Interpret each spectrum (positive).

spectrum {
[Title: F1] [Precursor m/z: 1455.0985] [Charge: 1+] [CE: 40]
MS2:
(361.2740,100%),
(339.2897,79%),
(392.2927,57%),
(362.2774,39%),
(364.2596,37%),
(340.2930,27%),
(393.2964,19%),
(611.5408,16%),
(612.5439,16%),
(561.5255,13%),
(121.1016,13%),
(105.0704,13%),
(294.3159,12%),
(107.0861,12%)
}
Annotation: Low-mass fragments fit 121.1016 C9H13+, 107.0861 C8H11+, 105.0704 C8H9+. RT 6.2 min.

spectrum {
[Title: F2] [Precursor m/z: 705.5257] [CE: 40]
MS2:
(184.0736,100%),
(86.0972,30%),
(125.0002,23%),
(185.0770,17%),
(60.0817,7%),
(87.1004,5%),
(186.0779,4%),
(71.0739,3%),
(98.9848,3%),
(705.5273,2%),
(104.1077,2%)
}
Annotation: [M+H]+ of PC 30:1, C38H74NO8P. The selected precursor is its M+1 isotope peak. RT 4.4 min.

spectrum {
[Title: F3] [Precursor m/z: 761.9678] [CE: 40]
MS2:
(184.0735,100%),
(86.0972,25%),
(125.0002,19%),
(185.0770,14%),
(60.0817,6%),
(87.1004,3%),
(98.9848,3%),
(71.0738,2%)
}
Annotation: Low-mass fragments fit 86.0972 C5H12N+, 60.0817 C3H10N+. RT 5.7 min.

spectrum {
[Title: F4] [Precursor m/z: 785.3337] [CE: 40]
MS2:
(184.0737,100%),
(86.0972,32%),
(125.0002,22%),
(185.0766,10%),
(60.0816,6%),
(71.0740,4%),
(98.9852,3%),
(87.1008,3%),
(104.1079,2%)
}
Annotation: Low-mass fragments fit 86.0972 C5H12N+, 60.0816 C3H10N+. RT 5.7 min.

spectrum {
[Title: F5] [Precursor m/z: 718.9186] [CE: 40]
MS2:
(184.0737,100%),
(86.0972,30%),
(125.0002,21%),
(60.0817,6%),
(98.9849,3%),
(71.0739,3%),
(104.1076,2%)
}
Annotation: Low-mass fragments fit 86.0972 C5H12N+, 60.0817 C3H10N+. The spectrum may be mixed. RT 5.5 min.

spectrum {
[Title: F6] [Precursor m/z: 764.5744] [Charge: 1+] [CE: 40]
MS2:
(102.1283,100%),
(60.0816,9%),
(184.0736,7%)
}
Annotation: Low-mass fragments fit 102.1283 C6H16N+, 60.0816 C3H10N+. RT 6.0 min.

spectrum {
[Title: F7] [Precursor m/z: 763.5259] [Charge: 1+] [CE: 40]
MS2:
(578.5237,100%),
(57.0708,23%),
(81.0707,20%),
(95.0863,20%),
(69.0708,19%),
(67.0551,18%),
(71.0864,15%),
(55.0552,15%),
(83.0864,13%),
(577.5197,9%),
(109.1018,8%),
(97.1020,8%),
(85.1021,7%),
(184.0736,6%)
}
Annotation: Ion formula probably C42H77NaO8P+. Another ion of the same compound would help confirm this. RT 5.1 min.
Annotated peaks: 55.0552: C4H7+; 57.0708: C4H9+; 67.0551: C5H7+; 69.0708: C5H9+; 71.0864: C5H11+; 81.0707: C6H9+; 83.0864: C6H11+; 85.1021: C6H13+; 95.0863: C7H11+; 97.1020: C7H13+; 109.1018: C8H13+; 577.5197: C35H70NaO4+

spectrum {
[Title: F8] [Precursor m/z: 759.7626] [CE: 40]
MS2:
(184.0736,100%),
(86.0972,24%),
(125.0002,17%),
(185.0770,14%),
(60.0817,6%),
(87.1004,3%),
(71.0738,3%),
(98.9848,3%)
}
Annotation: Low-mass fragments fit 86.0972 C5H12N+, 60.0817 C3H10N+. The spectrum may be mixed. RT 5.1 min.

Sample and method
Sample origin: Homo sapiens; Rickettsia parkeri
Acquired on: Thermo Q Exactive HF hybrid Orbitrap
Study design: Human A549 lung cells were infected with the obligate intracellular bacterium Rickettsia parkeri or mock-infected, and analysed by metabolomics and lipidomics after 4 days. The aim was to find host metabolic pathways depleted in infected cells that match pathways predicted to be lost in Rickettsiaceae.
Sample metadata: time: 4 days; material: A549 cells; strain: A549; treatment: Rickettsia parkeri infection
Dataset: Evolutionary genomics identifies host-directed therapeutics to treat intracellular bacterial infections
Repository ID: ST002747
